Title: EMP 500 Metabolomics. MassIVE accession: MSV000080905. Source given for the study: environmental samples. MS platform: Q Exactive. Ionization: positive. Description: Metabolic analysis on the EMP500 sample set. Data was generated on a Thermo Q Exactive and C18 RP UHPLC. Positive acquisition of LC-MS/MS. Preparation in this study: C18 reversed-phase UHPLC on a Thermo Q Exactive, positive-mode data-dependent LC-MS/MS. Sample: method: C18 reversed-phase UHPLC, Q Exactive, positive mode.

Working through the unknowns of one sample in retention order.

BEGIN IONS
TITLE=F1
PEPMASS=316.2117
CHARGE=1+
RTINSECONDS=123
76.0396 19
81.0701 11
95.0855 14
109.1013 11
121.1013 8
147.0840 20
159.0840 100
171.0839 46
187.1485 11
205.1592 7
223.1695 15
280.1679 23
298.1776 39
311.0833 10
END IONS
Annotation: Ion formula probably C16H30NO5+.

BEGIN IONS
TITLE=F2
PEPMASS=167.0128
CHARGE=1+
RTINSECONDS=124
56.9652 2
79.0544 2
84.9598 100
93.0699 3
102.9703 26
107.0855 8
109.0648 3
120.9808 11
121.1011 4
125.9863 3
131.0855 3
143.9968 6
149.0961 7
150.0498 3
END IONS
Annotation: Likely inorganic or metal-containing ion. Estimated probability 0.80.

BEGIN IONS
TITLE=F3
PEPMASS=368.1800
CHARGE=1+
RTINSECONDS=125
69.0702 40 C5H9+
76.0395 100 C2H6NO2+
93.0698 19 C7H9+
95.0855 26 C7H11+
119.0855 24 C9H11+
123.0806 26 C8H11O+
135.1167 25 C10H15+
145.1013 24 C11H13+
161.1325 31 C12H17+
163.1118 89 C11H15O+
185.1328 30 C14H17+
203.1431 48 C14H19O+
221.1538 47 C14H21O2+
296.1850 37 C16H26NO4+
END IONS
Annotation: Likely formula C17H25N3O6 ([M+H]+, ion C17H26N3O6+). A better scan would help confirm this. Estimated probability 0.76.
Candidates for C17H25N3O6 [M+H]+, with the chance of each: CCCCCC(O)c1cnc2ccn(C3OC(CO)C(O)C3O)c(=O)n12 (in silico) (11%) | not listed (89%)

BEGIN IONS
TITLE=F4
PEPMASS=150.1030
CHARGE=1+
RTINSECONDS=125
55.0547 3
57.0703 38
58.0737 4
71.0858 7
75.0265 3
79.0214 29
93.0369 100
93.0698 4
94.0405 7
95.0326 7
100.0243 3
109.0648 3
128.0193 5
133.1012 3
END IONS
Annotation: Likely formula C7H16OS ([M+H]+, ion C7H17OS+). What was isolated is the M+1 isotope of that ion. Estimated probability 0.90.

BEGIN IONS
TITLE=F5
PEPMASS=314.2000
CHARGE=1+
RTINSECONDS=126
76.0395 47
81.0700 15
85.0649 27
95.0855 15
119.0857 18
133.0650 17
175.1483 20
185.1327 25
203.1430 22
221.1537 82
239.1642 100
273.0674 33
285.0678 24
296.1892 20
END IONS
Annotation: Losses from the precursor: H2O to 296.1892. By mass alone: 119.0857 C9H11+, 95.0855 C7H11+, 81.0700 C6H9+, 76.0395 C2H6NO2+. No confident formula. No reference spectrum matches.

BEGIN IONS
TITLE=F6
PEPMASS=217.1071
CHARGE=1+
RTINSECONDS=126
55.0547 8 C4H7+
83.0493 15 C5H7O+
85.0649 3
89.0598 15 C4H9O2+
101.0598 15 C5H9O2+
111.0441 65 C6H7O2+
127.0752 5 C7H11O2+
129.0546 18 C6H9O3+
155.0704 100 C8H11O3+
156.0736 3
173.0809 95 C8H13O4+
174.0843 4
199.0966 10 C10H15O4+
217.1073 77 C10H17O5+ precursor
END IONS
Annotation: [M+H]+ of C10H16O5; best candidate, uncertain: Lactone G (AA-DEG), O=C1CCCCC(=O)OCCOCCO1. Estimated probability 0.62.
Candidates for C10H16O5 [M+H]+, with the chance of each: Lactone G (AA-DEG), O=C1CCCCC(=O)OCCOCCO1 (62%) | not listed (38%)

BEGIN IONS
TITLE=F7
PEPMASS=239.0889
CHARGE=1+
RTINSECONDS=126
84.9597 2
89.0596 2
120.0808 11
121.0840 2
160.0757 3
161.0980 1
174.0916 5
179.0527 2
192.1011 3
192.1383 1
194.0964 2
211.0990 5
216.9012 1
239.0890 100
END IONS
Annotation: By mass alone: 120.0808 C8H10N+, 89.0596 C4H9O2+. Commonly read as 120.0808 (phenylalanine immonium), 89.0596 (polyethylene glycol unit), though other structures fit. No confident formula. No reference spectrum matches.

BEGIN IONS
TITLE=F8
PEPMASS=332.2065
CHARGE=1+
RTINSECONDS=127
76.0395 28 C2H6NO2+
83.0493 9 C5H7O+
85.0649 40 C5H9O+
111.0805 16 C7H11O+
119.0855 10 C9H11+
137.0961 9 C9H13O+
161.0995 100
162.1028 17
171.0838 42
185.1325 12 C14H17+
203.1430 15 C14H19O+
221.1537 15 C14H21O2+
230.1385 13 C11H20NO4+
296.1855 27 C16H26NO4+
END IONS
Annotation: Likely formula C16H29NO6 ([M+H]+, ion C16H30NO6+). Estimated probability 0.82.
